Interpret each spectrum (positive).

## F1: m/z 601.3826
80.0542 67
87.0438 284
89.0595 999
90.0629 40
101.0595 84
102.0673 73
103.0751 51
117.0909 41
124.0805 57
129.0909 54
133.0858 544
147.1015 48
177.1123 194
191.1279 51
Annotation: Low-mass fragments fit 129.0909 C7H13O2+, 89.0595 C4H9O2+, 87.0438 C4H7O2+. Ranked ion formulas (unconfirmed): C28H57O13+ (score 0.11, explains 83%). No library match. It comes off at 461 s.

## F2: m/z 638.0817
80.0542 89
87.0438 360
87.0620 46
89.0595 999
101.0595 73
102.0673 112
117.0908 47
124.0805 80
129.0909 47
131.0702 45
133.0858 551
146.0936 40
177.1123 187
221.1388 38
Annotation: Low-mass fragments fit 89.0595 C4H9O2+, 87.0438 C4H7O2+. Formula: undetermined. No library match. It comes off at 464 s.

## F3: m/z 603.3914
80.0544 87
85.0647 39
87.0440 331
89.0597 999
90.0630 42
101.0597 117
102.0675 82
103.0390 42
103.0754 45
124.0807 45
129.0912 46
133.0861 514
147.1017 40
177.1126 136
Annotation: Ranked ion formulas (unconfirmed): C35H55O8+ (score 0.66, explains 85%). If right, neutral C35H54O8, [M+H]+. Under C35H55O8+: assigned ions: 147.1017 C7H15O3+, 129.0912 C7H13O2+, 103.0754 C5H11O2+, 103.0390 C4H7O3+, 101.0597 C5H9O2+, 87.0440 C4H7O2+. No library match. It comes off at 464 s.

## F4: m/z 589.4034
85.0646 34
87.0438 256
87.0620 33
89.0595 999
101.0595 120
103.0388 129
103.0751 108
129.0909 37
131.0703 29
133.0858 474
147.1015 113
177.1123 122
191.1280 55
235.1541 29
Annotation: Low-mass fragments fit 147.1015 C7H15O3+, 103.0388 C4H7O3+, 89.0595 C4H9O2+, 87.0438 C4H7O2+. Formula: undetermined. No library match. It comes off at 466 s.

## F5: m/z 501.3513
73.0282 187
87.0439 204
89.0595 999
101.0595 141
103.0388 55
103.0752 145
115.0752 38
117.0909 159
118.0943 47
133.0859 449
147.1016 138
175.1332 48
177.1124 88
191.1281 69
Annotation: Low-mass fragments fit 147.1016 C7H15O3+, 117.0909 C6H13O2+, 103.0388 C4H7O3+, 89.0595 C4H9O2+, 87.0439 C4H7O2+, 73.0282 C3H5O2+. Formula: undetermined. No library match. It comes off at 468 s.

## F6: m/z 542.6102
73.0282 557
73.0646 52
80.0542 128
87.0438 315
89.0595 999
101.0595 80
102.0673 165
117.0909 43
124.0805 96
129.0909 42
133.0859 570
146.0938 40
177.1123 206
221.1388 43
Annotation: Low-mass fragments fit 89.0595 C4H9O2+, 87.0438 C4H7O2+, 73.0282 C3H5O2+. Formula: undetermined. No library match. It comes off at 468 s.

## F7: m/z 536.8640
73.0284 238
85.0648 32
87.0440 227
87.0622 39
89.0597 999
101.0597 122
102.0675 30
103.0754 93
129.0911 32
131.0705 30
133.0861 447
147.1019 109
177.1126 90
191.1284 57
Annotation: Low-mass fragments fit 147.1019 C7H15O3+, 103.0754 C5H11O2+, 101.0597 C5H9O2+, 89.0597 C4H9O2+, 87.0440 C4H7O2+, 73.0284 C3H5O2+. Formula: undetermined. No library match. It comes off at 468 s.

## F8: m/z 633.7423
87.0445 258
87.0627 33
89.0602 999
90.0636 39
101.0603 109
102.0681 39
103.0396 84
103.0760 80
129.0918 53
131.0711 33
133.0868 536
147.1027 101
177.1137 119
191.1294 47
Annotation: Low-mass fragments fit 129.0918 C7H13O2+, 103.0760 C5H11O2+, 103.0396 C4H7O3+, 101.0603 C5H9O2+, 89.0602 C4H9O2+, 87.0445 C4H7O2+. Formula: undetermined. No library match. It comes off at 470 s.

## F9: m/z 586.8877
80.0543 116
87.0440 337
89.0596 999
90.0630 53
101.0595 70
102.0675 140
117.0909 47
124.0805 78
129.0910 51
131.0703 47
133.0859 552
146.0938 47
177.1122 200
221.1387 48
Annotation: Low-mass fragments fit 129.0910 C7H13O2+, 101.0595 C5H9O2+, 89.0596 C4H9O2+, 87.0440 C4H7O2+. Formula: undetermined. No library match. It comes off at 471 s.

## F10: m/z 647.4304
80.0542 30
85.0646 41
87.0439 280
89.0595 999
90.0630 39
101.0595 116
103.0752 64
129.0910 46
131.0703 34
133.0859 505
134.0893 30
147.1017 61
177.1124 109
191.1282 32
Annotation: Low-mass fragments fit 147.1017 C7H15O3+, 103.0752 C5H11O2+, 89.0595 C4H9O2+, 87.0439 C4H7O2+. Formula: undetermined. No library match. It comes off at 471 s.

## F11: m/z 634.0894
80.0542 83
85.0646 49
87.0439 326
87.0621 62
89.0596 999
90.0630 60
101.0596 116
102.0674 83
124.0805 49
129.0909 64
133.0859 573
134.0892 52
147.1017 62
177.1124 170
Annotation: Ranked ion formulas (unconfirmed): C23H24NO20+ (score 0.68, explains 78%). Under C23H24NO20+: assigned ions: 147.1017 C7H15O3+, 129.0909 C7H13O2+, 101.0596 C5H9O2+, 89.0596 C4H9O2+, 87.0439 C4H7O2+, 85.0646 C5H9O+. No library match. It comes off at 477 s.

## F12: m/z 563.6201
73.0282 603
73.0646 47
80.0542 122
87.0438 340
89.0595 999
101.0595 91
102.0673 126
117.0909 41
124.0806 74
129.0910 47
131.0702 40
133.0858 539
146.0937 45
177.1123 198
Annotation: Low-mass fragments fit 89.0595 C4H9O2+, 87.0438 C4H7O2+, 73.0282 C3H5O2+. Formula: undetermined. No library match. It comes off at 483 s.

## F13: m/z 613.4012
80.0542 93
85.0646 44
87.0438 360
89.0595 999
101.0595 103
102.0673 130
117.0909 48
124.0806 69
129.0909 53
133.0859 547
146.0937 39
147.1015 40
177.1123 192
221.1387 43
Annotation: Low-mass fragments fit 129.0909 C7H13O2+, 89.0595 C4H9O2+, 87.0438 C4H7O2+. Formula: undetermined. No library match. It comes off at 484 s.

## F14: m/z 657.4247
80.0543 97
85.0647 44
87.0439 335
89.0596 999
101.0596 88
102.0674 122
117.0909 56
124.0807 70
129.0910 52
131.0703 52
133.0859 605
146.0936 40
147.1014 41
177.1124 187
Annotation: Low-mass fragments fit 131.0703 C6H11O3+, 129.0910 C7H13O2+, 117.0909 C6H13O2+, 101.0596 C5H9O2+, 89.0596 C4H9O2+, 87.0439 C4H7O2+. Ranked ion formulas (unconfirmed): C35H61O11+ (score 0.16, explains 83%). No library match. It comes off at 485 s.

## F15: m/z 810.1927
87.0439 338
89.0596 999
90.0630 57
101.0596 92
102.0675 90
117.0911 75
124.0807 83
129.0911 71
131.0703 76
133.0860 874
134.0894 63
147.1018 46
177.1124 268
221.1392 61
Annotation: Low-mass fragments fit 131.0703 C6H11O3+, 129.0911 C7H13O2+, 117.0911 C6H13O2+, 101.0596 C5H9O2+, 89.0596 C4H9O2+, 87.0439 C4H7O2+. Formula: undetermined. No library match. It comes off at 485 s.

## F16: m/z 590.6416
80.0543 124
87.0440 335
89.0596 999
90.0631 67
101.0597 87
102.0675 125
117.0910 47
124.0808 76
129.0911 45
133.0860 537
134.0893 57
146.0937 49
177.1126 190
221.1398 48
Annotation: Low-mass fragments fit 101.0597 C5H9O2+, 89.0596 C4H9O2+, 87.0440 C4H7O2+. Formula: undetermined. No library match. It comes off at 485 s.

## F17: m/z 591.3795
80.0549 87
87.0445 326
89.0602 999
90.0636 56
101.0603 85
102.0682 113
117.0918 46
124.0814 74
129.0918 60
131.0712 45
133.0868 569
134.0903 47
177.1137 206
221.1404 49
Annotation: Low-mass fragments fit 129.0918 C7H13O2+, 101.0603 C5H9O2+, 89.0602 C4H9O2+, 87.0445 C4H7O2+. Formula: undetermined. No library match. It comes off at 485 s.

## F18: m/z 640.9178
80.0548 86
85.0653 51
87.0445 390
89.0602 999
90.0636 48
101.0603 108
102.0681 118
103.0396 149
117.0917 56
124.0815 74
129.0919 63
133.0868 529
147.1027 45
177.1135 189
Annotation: Low-mass fragments fit 117.0917 C6H13O2+, 103.0396 C4H7O3+, 101.0603 C5H9O2+, 89.0602 C4H9O2+, 87.0445 C4H7O2+, 85.0653 C5H9O+. Formula: undetermined. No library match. It comes off at 485 s.

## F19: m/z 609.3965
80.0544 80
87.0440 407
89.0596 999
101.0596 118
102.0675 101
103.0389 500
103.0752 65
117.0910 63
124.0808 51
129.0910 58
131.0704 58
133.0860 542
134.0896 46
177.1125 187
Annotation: Low-mass fragments fit 131.0704 C6H11O3+, 129.0910 C7H13O2+, 117.0910 C6H13O2+, 103.0752 C5H11O2+, 103.0389 C4H7O3+, 101.0596 C5H9O2+, 89.0596 C4H9O2+, 87.0440 C4H7O2+. Formula: undetermined. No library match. It comes off at 486 s.

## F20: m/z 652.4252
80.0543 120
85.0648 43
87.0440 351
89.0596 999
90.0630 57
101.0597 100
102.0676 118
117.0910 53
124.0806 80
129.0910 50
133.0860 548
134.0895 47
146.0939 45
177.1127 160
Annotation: Low-mass fragments fit 117.0910 C6H13O2+, 101.0597 C5H9O2+, 89.0596 C4H9O2+, 87.0440 C4H7O2+. Formula: undetermined. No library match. It comes off at 486 s.

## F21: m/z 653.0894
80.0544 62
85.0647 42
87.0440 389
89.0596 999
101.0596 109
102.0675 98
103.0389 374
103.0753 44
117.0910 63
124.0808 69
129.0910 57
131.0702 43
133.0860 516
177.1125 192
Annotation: Low-mass fragments fit 129.0910 C7H13O2+, 117.0910 C6H13O2+, 103.0389 C4H7O3+, 101.0596 C5H9O2+, 89.0596 C4H9O2+, 87.0440 C4H7O2+. Ranked ion formulas (unconfirmed): C29H21N2O16+ (score 0.13, explains 87%). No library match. It comes off at 486 s.

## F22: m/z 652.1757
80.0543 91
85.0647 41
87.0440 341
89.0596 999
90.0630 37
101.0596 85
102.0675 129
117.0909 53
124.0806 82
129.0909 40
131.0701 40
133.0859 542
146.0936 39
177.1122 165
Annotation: Low-mass fragments fit 117.0909 C6H13O2+, 101.0596 C5H9O2+, 89.0596 C4H9O2+, 87.0440 C4H7O2+. Formula: undetermined. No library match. It comes off at 486 s.

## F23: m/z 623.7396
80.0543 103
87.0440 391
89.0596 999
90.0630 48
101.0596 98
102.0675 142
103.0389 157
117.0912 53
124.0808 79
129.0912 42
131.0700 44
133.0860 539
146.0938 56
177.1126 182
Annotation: Low-mass fragments fit 117.0912 C6H13O2+, 103.0389 C4H7O3+, 101.0596 C5H9O2+, 89.0596 C4H9O2+, 87.0440 C4H7O2+. Formula: undetermined. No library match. It comes off at 487 s.

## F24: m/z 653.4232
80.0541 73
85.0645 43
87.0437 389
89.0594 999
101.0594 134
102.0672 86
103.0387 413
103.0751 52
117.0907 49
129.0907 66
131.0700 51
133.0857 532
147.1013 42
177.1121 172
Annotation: Low-mass fragments fit 103.0387 C4H7O3+, 89.0594 C4H9O2+, 87.0437 C4H7O2+. Formula: undetermined. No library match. It comes off at 487 s.

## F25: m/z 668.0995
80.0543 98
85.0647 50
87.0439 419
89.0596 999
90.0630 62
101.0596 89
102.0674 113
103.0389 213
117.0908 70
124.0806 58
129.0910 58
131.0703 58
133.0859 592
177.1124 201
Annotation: Low-mass fragments fit 131.0703 C6H11O3+, 129.0910 C7H13O2+, 103.0389 C4H7O3+, 101.0596 C5H9O2+, 89.0596 C4H9O2+, 87.0439 C4H7O2+. Formula: undetermined. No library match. It comes off at 487 s.

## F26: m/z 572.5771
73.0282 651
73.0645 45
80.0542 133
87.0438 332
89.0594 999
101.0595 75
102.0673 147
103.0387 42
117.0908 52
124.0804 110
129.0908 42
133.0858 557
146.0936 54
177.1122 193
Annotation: Low-mass fragments fit 89.0594 C4H9O2+, 87.0438 C4H7O2+, 73.0282 C3H5O2+. Formula: undetermined. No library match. It comes off at 488 s.

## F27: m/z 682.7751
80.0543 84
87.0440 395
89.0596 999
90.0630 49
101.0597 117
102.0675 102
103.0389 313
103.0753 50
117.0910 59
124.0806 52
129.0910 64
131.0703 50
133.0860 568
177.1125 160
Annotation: Low-mass fragments fit 131.0703 C6H11O3+, 129.0910 C7H13O2+, 117.0910 C6H13O2+, 103.0389 C4H7O3+, 101.0597 C5H9O2+, 89.0596 C4H9O2+, 87.0440 C4H7O2+. Formula: undetermined. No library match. It comes off at 489 s.

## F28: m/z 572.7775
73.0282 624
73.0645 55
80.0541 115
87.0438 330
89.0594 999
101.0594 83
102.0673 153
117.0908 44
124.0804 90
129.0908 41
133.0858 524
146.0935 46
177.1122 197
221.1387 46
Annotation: Low-mass fragments fit 89.0594 C4H9O2+, 87.0438 C4H7O2+, 73.0282 C3H5O2+. Formula: undetermined. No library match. It comes off at 489 s.

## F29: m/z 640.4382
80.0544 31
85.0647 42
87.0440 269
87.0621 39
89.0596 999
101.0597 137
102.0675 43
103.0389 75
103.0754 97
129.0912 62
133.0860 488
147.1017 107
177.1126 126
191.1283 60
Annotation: Low-mass fragments fit 147.1017 C7H15O3+, 129.0912 C7H13O2+, 103.0754 C5H11O2+, 103.0389 C4H7O3+, 101.0597 C5H9O2+, 89.0596 C4H9O2+, 87.0440 C4H7O2+. Formula: undetermined. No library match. It comes off at 489 s.

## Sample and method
Species: Escherichia coli
Acquired on: Orbitrap ID-X
Study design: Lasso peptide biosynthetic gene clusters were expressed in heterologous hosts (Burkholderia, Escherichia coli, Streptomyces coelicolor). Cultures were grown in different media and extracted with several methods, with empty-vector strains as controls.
Extract: XAD resin
Method: Orbitrap ID-X LC-MS/MS
Title: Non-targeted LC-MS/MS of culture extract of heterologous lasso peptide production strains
